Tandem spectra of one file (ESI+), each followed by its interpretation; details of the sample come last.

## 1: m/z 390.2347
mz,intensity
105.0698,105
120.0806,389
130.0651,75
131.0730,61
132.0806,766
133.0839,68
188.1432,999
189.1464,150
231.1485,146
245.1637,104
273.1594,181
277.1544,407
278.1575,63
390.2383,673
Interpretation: Main product ions: 277.1544 C15H21N2O3+, 273.1594 C16H21N2O2+, 231.1485 C14H19N2O+, 188.1432 C13H18N+, 132.0806 C9H10N+, 120.0806 C8H10N+. Ion formula probably C21H32N3O4+. Elutes at 394 s.

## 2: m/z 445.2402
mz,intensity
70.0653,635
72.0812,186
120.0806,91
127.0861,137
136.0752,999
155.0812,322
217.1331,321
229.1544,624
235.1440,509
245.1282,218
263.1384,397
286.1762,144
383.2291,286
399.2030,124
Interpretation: Losses from the precursor: C2H6O to 399.2030. Small ions: 120.0806 C8H10N+, 72.0812 C4H10N+, 70.0653 C4H8N+. Ranked ion formulas (unconfirmed): C23H33N4O5+ 0.22. Elutes at 394 s.

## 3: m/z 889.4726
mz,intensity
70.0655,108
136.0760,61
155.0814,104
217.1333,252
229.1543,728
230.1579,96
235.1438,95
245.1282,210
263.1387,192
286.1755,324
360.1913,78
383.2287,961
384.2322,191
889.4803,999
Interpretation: Tentatively CCC(C)C(NC(=O)C1CCCN1C(=O)CNC(=O)C1CCCN1C(=O)C(Cc1ccccc1)NC(=O)C1CCCN1C(=O)C(Cc1ccc(O)cc1)NC(=O)C(N)C(C)C)C(=O)O or a related isomer (C46H64N8O10, [M+H]+). Class: Carboxylic acids and derivatives. Elutes at 395 s.
Possible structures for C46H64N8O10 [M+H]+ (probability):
CCC(C)C(NC(=O)C1CCCN1C(=O)CNC(=O)C1CCCN1C(=O)C(Cc1ccccc1)NC(=O)C1CCCN1C(=O)C(Cc1ccc(O)cc1)NC(=O)C(N)C(C)C)C(=O)O, p=0.38
not listed, p=0.62

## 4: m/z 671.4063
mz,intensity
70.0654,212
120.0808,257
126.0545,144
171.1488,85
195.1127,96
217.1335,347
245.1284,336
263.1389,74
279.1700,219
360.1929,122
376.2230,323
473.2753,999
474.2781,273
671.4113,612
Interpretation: Tentatively CC(C)CC(NC(=O)C(Cc1ccccc1)NC(=O)C1CCCN1C(=O)C1CCCN1C(=O)C(NC(=O)C(N)C(C)C)C(C)C)C(=O)O or a related isomer (C35H54N6O7, [M+H]+). Class: Polypeptides. Elutes at 395 s.
Possible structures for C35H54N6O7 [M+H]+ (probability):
CC(C)CC(NC(=O)C(Cc1ccccc1)NC(=O)C1CCCN1C(=O)C1CCCN1C(=O)C(NC(=O)C(N)C(C)C)C(C)C)C(=O)O, p=0.57
CCC(C)C(NC(=O)C(Cc1ccccc1)NC(=O)C1CCCN1C(=O)C1CCCN1C(=O)C(NC(=O)C(N)C(C)C)C(C)C)C(=O)O (in silico), p=0.05
not listed, p=0.38

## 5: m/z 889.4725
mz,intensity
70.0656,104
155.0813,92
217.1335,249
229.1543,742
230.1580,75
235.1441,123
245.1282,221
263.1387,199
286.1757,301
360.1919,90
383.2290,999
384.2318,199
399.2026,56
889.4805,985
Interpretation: Tentatively CCC(C)C(NC(=O)C1CCCN1C(=O)CNC(=O)C1CCCN1C(=O)C(Cc1ccccc1)NC(=O)C1CCCN1C(=O)C(Cc1ccc(O)cc1)NC(=O)C(N)C(C)C)C(=O)O or a related isomer (C46H64N8O10, [M+H]+). Class: Carboxylic acids and derivatives. Elutes at 396 s.
Possible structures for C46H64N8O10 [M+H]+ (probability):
CCC(C)C(NC(=O)C1CCCN1C(=O)CNC(=O)C1CCCN1C(=O)C(Cc1ccccc1)NC(=O)C1CCCN1C(=O)C(Cc1ccc(O)cc1)NC(=O)C(N)C(C)C)C(=O)O, p=0.38
not listed, p=0.62

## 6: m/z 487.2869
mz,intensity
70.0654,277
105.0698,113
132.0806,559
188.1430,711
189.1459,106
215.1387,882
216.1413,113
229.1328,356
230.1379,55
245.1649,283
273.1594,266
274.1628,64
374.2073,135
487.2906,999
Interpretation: Fragment formulas: 245.1649 C15H21N2O+, 229.1328 C14H17N2O+, 215.1387 C10H19N2O3+, 188.1430 C13H18N+, 132.0806 C9H10N+, 70.0654 C4H8N+. Likely formula C26H38N4O5 ([M+H]+, ion C26H39N4O5+). Elutes at 397 s.

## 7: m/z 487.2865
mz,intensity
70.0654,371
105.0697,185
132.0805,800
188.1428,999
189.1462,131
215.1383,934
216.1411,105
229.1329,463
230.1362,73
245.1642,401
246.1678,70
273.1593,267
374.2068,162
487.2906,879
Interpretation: Peaks explained: 229.1329 C14H17N2O+, 215.1383 C10H19N2O3+, 188.1428 C13H18N+, 132.0805 C9H10N+. Likely formula C26H38N4O5 ([M+H]+, ion C26H39N4O5+). Elutes at 398 s.

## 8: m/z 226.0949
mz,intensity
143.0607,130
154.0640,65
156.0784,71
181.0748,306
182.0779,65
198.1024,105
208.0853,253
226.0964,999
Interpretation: Losses from the precursor: H2O to 208.0853, CO to 198.1024, CH3NO to 181.0748. Ion formula probably C13H12N3O+. The call may need more than this one scan. Elutes at 400 s.

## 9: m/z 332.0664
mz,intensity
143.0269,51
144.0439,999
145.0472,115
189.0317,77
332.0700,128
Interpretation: [M+H]+ of C15H13N3O4S; best candidate, uncertain: Indolokine A2, O=C(O)CNC(=O)C1CSC(C(=O)c2c[nH]c3ccccc23)=N1. Elutes at 401 s.
Possible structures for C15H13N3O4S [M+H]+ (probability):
Indolokine A2, O=C(O)CNC(=O)C1CSC(C(=O)c2c[nH]c3ccccc23)=N1, p=0.61
not listed, p=0.39

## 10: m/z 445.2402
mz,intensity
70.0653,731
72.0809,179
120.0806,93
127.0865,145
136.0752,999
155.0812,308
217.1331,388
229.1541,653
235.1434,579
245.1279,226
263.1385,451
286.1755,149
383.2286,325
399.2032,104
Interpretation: Losses from the precursor: C2H6O to 399.2032. Small ions: 120.0806 C8H10N+, 72.0809 C4H10N+, 70.0653 C4H8N+. Ranked ion formulas (unconfirmed): C23H33N4O5+ 0.22. Elutes at 401 s.

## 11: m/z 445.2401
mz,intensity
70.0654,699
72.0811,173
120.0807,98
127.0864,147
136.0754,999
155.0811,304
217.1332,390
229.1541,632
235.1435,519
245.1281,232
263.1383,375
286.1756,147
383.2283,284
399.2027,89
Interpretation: Small ions: 120.0807 C8H10N+, 72.0811 C4H10N+, 70.0654 C4H8N+. Ranked ion formulas (unconfirmed): C23H33N4O5+ 0.23. Elutes at 403 s.

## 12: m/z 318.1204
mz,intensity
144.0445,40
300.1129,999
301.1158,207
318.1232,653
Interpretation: Losses from the precursor: H2O to 300.1129. Ion formula probably C19H16N3O2+. Elutes at 406 s.

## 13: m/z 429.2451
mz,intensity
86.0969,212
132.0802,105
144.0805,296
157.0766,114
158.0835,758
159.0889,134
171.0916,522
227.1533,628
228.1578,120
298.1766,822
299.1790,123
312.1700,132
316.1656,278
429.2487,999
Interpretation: Likely formula C23H32N4O4 ([M+H]+, ion C23H33N4O4+). Elutes at 407 s.

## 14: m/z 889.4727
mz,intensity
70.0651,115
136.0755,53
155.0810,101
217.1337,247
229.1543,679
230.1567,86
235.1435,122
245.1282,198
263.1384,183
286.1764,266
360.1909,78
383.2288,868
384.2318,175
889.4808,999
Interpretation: Tentatively CCC(C)C(NC(=O)C1CCCN1C(=O)CNC(=O)C1CCCN1C(=O)C(Cc1ccccc1)NC(=O)C1CCCN1C(=O)C(Cc1ccc(O)cc1)NC(=O)C(N)C(C)C)C(=O)O or a related isomer (C46H64N8O10, [M+H]+). Class: Carboxylic acids and derivatives. Elutes at 410 s.
Possible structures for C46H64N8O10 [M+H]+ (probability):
CCC(C)C(NC(=O)C1CCCN1C(=O)CNC(=O)C1CCCN1C(=O)C(Cc1ccccc1)NC(=O)C1CCCN1C(=O)C(Cc1ccc(O)cc1)NC(=O)C(N)C(C)C)C(=O)O, p=0.38
not listed, p=0.62

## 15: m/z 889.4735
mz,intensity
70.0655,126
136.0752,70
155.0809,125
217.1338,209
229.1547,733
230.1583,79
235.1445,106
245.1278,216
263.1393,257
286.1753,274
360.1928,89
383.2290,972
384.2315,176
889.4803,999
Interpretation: Tentatively CCC(C)C(NC(=O)C1CCCN1C(=O)CNC(=O)C1CCCN1C(=O)C(Cc1ccccc1)NC(=O)C1CCCN1C(=O)C(Cc1ccc(O)cc1)NC(=O)C(N)C(C)C)C(=O)O or a related isomer (C46H64N8O10, [M+H]+). Class: Carboxylic acids and derivatives. Elutes at 411 s.
Possible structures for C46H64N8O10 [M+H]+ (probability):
CCC(C)C(NC(=O)C1CCCN1C(=O)CNC(=O)C1CCCN1C(=O)C(Cc1ccccc1)NC(=O)C1CCCN1C(=O)C(Cc1ccc(O)cc1)NC(=O)C(N)C(C)C)C(=O)O, p=0.38
not listed, p=0.62

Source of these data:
Organism: Burkholderia
Acquired on: impact
Extract: ethyl acetate
Time: 48 h
Medium: LB
Title: Burkholderia trimethoprim LB
